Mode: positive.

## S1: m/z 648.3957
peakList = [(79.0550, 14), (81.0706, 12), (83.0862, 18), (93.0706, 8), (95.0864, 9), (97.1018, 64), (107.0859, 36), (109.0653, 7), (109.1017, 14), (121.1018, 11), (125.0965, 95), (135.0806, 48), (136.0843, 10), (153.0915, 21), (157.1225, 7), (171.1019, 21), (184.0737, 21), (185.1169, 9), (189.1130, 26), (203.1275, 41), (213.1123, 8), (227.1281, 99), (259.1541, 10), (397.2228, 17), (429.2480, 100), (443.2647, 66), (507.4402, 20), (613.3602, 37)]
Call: C32H58NO12+; most likely C32H54O12 as [M+NH4]+. No structure assigned. Retention 630 s.
Peaks: 79.0550 C6H7+ | 81.0706 C6H9+ | 83.0862 C6H11+ | 93.0706 C7H9+ | 95.0864 C7H11+ | 97.1018 C7H13+ | 107.0859 C8H11+ | 109.0653 C7H9O+ | 109.1017 C8H13+ | 121.1018 C9H13+ | 125.0965 C8H13O+ | 135.0806 C9H11O+ | 153.0915 C9H13O2+ | 157.1225 C9H17O2+ | 171.1019 C9H15O3+ | 184.0737 C9H12O4+• | 189.1130 C9H17O4+ | 213.1123 C11H17O4+ | 227.1281 C12H19O4+ | 259.1541 C13H23O5+ | 397.2228 C21H33O7+ | 443.2647 C23H39O8+ | 613.3602 C32H53O11+

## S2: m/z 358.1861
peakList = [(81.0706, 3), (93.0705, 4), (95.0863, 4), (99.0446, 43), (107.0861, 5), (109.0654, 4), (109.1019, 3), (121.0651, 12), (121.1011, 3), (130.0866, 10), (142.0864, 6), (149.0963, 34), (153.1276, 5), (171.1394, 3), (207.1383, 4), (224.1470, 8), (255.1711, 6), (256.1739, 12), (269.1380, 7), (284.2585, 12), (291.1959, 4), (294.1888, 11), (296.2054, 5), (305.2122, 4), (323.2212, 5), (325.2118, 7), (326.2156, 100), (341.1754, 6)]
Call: Ion formula probably C17H28NO7+. This spectrum alone may not be enough to confirm it. Retention 587 s.

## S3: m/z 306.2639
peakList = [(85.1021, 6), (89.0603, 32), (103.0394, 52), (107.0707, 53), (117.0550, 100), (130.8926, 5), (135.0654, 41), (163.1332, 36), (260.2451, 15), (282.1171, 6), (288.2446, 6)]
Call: C16H36NO4+; most likely C16H32O4 as [M+NH4]+. No structure assigned. Retention 662 s.
Peaks: 85.1021 C6H13+ | 103.0394 C4H7O3+ | 107.0707 C4H11O3+ | 117.0550 C5H9O3+ | 135.0654 C5H11O4+ | 163.1332 C8H19O3+

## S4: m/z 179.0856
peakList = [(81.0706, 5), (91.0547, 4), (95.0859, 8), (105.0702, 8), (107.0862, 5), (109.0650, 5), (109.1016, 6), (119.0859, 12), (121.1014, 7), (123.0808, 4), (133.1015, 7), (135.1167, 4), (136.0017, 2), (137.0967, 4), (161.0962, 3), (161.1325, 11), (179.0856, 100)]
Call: No annotation. Retention 597 s.

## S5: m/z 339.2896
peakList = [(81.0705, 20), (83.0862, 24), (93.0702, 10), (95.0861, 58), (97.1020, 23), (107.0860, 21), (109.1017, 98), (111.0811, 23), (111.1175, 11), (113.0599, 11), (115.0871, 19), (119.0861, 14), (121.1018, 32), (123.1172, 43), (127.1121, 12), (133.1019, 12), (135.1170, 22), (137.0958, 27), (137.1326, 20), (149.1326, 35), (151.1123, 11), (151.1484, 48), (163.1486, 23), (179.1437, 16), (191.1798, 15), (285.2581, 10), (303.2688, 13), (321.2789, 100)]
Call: The ion is C21H39O3+. Retention 646 s.
Peaks: 81.0705 C6H9+ | 83.0862 C6H11+ | 93.0702 C7H9+ | 95.0861 C7H11+ | 97.1020 C7H13+ | 107.0860 C8H11+ | 109.1017 C8H13+ | 111.0811 C7H11O+ | 111.1175 C8H15+ | 113.0599 C6H9O2+ | 119.0861 C9H11+ | 121.1018 C9H13+ | 123.1172 C9H15+ | 127.1121 C8H15O+ | 133.1019 C10H13+ | 135.1170 C10H15+ | 137.0958 C9H13O+ | 137.1326 C10H17+ | 149.1326 C11H17+ | 151.1123 C10H15O+ | 151.1484 C11H19+ | 163.1486 C12H19+ | 179.1437 C12H19O+ | 191.1798 C14H23+ | 285.2581 C21H33+ | 303.2688 C21H35O+

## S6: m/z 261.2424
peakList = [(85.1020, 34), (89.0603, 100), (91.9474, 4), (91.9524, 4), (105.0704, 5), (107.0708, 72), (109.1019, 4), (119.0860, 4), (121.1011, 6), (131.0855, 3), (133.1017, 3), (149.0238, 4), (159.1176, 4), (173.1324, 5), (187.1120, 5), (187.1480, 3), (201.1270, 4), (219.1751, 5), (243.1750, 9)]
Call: Tentatively 2-(2-undecoxyethoxy)ethanol, CCCCCCCCCCCOCCOCCO or a related isomer (C15H32O3, [M+H]+). Class: Organooxygen compounds. Retention 641 s.
Structure candidates for C15H32O3 [M+H]+, most likely first: 2-(2-undecoxyethoxy)ethanol, CCCCCCCCCCCOCCOCCO 70% | not listed 30%
Peaks: 85.1020 C6H13+ | 107.0708 C4H11O3+ | 121.1011 C9H13+

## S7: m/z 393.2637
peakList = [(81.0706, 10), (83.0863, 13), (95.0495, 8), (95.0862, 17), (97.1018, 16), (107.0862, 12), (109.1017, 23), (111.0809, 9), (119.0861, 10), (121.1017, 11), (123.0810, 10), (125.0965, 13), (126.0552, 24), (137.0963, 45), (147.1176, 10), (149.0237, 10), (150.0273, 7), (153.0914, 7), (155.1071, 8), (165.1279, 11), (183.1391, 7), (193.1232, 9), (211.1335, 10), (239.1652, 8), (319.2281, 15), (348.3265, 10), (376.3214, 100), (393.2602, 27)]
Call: By mass alone: 165.1279 C11H17O+, 155.1071 C9H15O2+, 147.1176 C11H15+, 137.0963 C9H13O+, 126.0552 C6H8NO2+, 125.0965 C8H13O+, 123.0810 C8H11O+, 121.1017 C9H13+, 119.0861 C9H11+, 111.0809 C7H11O+, 109.1017 C8H13+, 107.0862 C8H11+, 97.1018 C7H13+, 95.0862 C7H11+, 95.0495 C6H7O+, 83.0863 C6H11+, 81.0706 C6H9+. Retention 644 s.

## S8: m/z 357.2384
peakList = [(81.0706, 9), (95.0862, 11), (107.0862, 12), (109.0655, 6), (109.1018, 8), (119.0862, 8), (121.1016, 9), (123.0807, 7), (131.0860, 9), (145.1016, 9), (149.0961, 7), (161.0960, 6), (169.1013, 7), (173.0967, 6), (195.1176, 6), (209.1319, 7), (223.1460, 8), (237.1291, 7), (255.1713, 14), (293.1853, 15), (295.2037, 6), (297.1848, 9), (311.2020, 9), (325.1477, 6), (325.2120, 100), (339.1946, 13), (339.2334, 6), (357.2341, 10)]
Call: Ion formula probably C18H33N2O5+. Retention 588 s.

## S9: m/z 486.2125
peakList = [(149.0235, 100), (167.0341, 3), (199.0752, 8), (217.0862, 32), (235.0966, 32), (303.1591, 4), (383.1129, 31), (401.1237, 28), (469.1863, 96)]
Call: C26H32NO8+; most likely C26H28O8 as [M+NH4]+. No structure assigned. Retention 633 s.
Structure candidates for C26H28O8 [M+NH4]+, most likely first: CC1(C)COC(=O)c2cccc(c2)C(=O)OCC(C)(C)COC(=O)c2cccc(c2)C(=O)OC1 17% | CC1(C)COC(=O)c2ccc(cc2)C(=O)OCC(C)(C)COC(=O)c2ccc(cc2)C(=O)OC1 16% | O=C1OCCCCCOC(=O)c2ccc(cc2)C(=O)OCCCCCOC(=O)c2ccc1cc2 15% | CC1(C)COC(=O)c2ccccc2C(=O)OCC(C)(C)COC(=O)c2ccccc2C(=O)OC1 4% | not listed 48%
Peaks: 149.0235 C8H5O3+ | 199.0752 C13H11O2+ | 217.0862 C13H13O3+ | 235.0966 C13H15O4+ | 383.1129 C21H19O7+ | 401.1237 C21H21O8+ | 469.1863 C26H29O8+

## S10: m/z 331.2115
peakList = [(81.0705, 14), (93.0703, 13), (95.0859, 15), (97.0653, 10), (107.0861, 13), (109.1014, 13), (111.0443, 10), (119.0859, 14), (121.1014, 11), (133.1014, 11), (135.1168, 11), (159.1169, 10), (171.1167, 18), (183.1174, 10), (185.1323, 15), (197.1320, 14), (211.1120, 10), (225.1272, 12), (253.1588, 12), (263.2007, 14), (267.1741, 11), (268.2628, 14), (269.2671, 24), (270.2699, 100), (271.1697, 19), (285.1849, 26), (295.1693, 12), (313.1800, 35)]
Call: The ion is C17H31O6+. This scan alone may not settle the call. Retention 582 s.

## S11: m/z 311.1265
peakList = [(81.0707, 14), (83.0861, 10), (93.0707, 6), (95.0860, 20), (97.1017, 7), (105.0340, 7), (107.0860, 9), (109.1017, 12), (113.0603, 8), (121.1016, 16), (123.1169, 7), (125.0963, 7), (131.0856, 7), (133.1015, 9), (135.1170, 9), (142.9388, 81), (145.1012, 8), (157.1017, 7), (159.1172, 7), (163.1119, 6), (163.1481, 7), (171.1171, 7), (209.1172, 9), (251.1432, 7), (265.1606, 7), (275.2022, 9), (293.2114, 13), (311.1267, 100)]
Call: By mass alone: 171.1171 C13H15+, 159.1172 C12H15+, 157.1017 C12H13+, 135.1170 C10H15+, 133.1015 C10H13+, 131.0856 C10H11+, 125.0963 C8H13O+, 123.1169 C9H15+, 121.1016 C9H13+, 113.0603 C6H9O2+, 109.1017 C8H13+, 107.0860 C8H11+, 97.1017 C7H13+, 95.0860 C7H11+, 93.0707 C7H9+, 83.0861 C6H11+. Retention 594 s.

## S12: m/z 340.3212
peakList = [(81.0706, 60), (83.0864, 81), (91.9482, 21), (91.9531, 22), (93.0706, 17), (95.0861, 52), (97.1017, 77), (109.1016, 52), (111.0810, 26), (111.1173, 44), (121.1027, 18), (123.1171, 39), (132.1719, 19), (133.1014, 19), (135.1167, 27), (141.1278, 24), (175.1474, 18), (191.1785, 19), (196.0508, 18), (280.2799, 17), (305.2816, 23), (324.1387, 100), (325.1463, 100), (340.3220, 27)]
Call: Ion formula probably C21H42NO2+. Retention 660 s.
Peaks: 81.0706 C6H9+ | 83.0864 C6H11+ | 93.0706 C7H9+ | 95.0861 C7H11+ | 97.1017 C7H13+ | 109.1016 C8H13+ | 111.0810 C7H11O+ | 111.1173 C8H15+ | 123.1171 C9H15+ | 133.1014 C10H13+ | 135.1167 C10H15+ | 141.1278 C9H17O+ | 340.3220 precursor

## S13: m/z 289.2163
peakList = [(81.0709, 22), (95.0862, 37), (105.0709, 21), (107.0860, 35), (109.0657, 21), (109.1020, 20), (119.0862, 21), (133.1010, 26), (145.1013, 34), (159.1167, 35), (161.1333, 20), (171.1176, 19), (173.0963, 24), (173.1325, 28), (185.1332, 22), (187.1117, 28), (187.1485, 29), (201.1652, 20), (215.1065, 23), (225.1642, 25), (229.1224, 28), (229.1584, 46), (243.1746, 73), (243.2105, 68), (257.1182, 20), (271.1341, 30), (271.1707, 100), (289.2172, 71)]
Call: The ion is C19H29O2+. Retention 590 s.
Peaks: 81.0709 C6H9+ | 95.0862 C7H11+ | 105.0709 C8H9+ | 107.0860 C8H11+ | 109.0657 C7H9O+ | 109.1020 C8H13+ | 119.0862 C9H11+ | 133.1010 C10H13+ | 145.1013 C11H13+ | 159.1167 C12H15+ | 161.1333 C12H17+ | 171.1176 C13H15+ | 173.0963 C12H13O+ | 173.1325 C13H17+ | 185.1332 C14H17+ | 187.1117 C13H15O+ | 187.1485 C14H19+ | 201.1652 C15H21+ | 225.1642 C17H21+ | 243.1746 C17H23O+ | 289.2172 precursor

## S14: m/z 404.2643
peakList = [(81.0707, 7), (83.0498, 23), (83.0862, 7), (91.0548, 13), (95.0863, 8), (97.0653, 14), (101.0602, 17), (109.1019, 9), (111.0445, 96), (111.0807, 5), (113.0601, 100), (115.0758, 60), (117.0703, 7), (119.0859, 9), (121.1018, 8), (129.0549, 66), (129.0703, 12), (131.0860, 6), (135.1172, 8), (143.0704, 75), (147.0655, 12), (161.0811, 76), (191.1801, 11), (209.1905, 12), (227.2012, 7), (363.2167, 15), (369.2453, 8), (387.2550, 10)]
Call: Ion formula probably C20H38NO7+. Retention 635 s.
Peaks: 81.0707 C6H9+ | 83.0498 C5H7O+ | 83.0862 C6H11+ | 91.0548 C7H7+ | 95.0863 C7H11+ | 97.0653 C6H9O+ | 101.0602 C5H9O2+ | 109.1019 C8H13+ | 111.0445 C6H7O2+ | 111.0807 C7H11O+ | 113.0601 C6H9O2+ | 115.0758 C6H11O2+ | 117.0703 C9H9+ | 119.0859 C9H11+ | 121.1018 C9H13+ | 129.0549 C6H9O3+ | 129.0703 C10H9+ | 131.0860 C10H11+ | 135.1172 C10H15+ | 143.0704 C7H11O3+ | 147.0655 C6H11O4+ | 161.0811 C7H13O4+ | 191.1801 C14H23+ | 209.1905 C14H25O+ | 227.2012 C14H27O2+

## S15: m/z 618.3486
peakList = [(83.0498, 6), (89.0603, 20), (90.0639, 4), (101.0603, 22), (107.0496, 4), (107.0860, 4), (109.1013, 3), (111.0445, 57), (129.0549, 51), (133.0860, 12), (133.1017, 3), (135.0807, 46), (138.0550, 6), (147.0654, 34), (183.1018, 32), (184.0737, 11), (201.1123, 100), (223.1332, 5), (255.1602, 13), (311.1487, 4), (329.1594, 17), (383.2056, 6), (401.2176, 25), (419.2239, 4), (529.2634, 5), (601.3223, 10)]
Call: [M+NH4]+ of C30H48O12; probably (AA-BD)3 cyclic, O=C1CCCCC(=O)OCCCCOC(=O)CCCCC(=O)OCCCCOC(=O)CCCCC(=O)OCCCCO1 or a near isomer. Retention 615 s.
Structure candidates for C30H48O12 [M+NH4]+, most likely first: (AA-BD)3 cyclic, O=C1CCCCC(=O)OCCCCOC(=O)CCCCC(=O)OCCCCOC(=O)CCCCC(=O)OCCCCO1 16% | not listed 84%
Peaks: 83.0498 C5H7O+ | 89.0603 C4H9O2+ | 101.0603 C5H9O2+ | 107.0496 C7H7O+ | 111.0445 C6H7O2+ | 129.0549 C6H9O3+ | 133.0860 C6H13O3+ | 135.0807 C9H11O+ | 147.0654 C6H11O4+ | 183.1018 C10H15O3+ | 184.0737 C9H12O4+• | 201.1123 C10H17O4+ | 223.1332 C13H19O3+ | 255.1602 C14H23O4+ | 401.2176 C20H33O8+

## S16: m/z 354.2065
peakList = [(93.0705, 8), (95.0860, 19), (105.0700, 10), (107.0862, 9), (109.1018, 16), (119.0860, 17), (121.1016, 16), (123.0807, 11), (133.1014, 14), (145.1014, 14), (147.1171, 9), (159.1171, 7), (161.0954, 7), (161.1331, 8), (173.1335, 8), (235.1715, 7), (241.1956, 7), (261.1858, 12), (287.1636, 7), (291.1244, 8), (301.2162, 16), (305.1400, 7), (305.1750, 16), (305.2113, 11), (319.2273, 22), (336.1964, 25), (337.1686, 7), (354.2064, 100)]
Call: Ion formula probably C22H28NO3+. Retention 609 s.
Peaks: 93.0705 C7H9+ | 95.0860 C7H11+ | 105.0700 C8H9+ | 107.0862 C8H11+ | 109.1018 C8H13+ | 119.0860 C9H11+ | 121.1016 C9H13+ | 123.0807 C8H11O+ | 133.1014 C10H13+ | 145.1014 C11H13+ | 147.1171 C11H15+ | 159.1171 C12H15+ | 161.1331 C12H17+ | 173.1335 C13H17+ | 241.1956 C18H25+ | 261.1858 C17H25O2+ | 336.1964 C22H26NO2+ | 354.2064 precursor

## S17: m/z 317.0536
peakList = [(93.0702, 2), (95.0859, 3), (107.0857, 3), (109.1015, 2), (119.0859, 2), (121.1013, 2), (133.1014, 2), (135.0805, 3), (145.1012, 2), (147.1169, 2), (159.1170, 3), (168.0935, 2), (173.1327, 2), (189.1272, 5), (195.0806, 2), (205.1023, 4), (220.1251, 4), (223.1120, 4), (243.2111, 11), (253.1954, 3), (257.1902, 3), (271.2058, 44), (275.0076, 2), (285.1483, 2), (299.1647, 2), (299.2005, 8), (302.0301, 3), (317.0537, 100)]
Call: By mass alone: 109.1015 C8H13+, 107.0857 C8H11+, 95.0859 C7H11+. Retention 622 s.

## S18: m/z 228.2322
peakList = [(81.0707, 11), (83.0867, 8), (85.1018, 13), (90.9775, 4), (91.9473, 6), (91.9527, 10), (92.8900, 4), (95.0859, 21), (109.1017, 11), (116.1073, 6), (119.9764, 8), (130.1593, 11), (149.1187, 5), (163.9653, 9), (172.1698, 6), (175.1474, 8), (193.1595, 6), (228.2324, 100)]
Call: C14H30NO+; most likely C14H29NO as [M+H]+. No structure assigned. Retention 632 s.
Peaks: 81.0707 C6H9+ | 83.0867 C6H11+ | 85.1018 C6H13+ | 95.0859 C7H11+ | 109.1017 C8H13+ | 116.1073 C6H14NO+ | 130.1593 C8H20N+ | 172.1698 C10H22NO+ | 228.2324 precursor

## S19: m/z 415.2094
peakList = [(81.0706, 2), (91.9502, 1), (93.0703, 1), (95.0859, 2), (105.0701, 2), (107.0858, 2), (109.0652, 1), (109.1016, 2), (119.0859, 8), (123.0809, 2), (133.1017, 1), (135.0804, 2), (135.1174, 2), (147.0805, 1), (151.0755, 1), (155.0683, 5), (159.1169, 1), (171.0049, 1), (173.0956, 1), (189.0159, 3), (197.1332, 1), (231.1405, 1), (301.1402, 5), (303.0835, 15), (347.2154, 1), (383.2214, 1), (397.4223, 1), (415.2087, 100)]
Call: C22H32NaO6+; most likely C22H32O6 as [M+Na]+. No structure assigned. Retention 636 s.
Structure candidates for C22H32O6 [M+Na]+, most likely first: Blinin, CC(=O)OCC12CCC(C)C(C)(CCC3=CC(=O)OC3)C1CC(O)C=C2CO 14% | not listed 86%
Peaks: 81.0706 C6H9+ | 93.0703 C7H9+ | 95.0859 C7H11+ | 105.0701 C8H9+ | 107.0858 C8H11+ | 109.0652 C7H9O+ | 109.1016 C8H13+ | 119.0859 C9H11+ | 123.0809 C8H11O+ | 133.1017 C10H13+ | 135.0804 C9H11O+ | 135.1174 C10H15+ | 147.0805 C10H11O+ | 151.0755 C9H11O2+ | 155.0683 C6H12NaO3+ | 159.1169 C12H15+ | 189.0159 C8H6NaO4+ | 197.1332 C15H17+ | 415.2087 precursor

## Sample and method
Source given for the study: environmental samples
MS platform: Q Exactive
Study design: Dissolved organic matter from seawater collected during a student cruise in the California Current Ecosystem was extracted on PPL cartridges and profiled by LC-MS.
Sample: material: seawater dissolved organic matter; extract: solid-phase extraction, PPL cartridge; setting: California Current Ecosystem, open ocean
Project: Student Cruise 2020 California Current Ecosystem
Tags: DOM, Ocean, CCE
Accession: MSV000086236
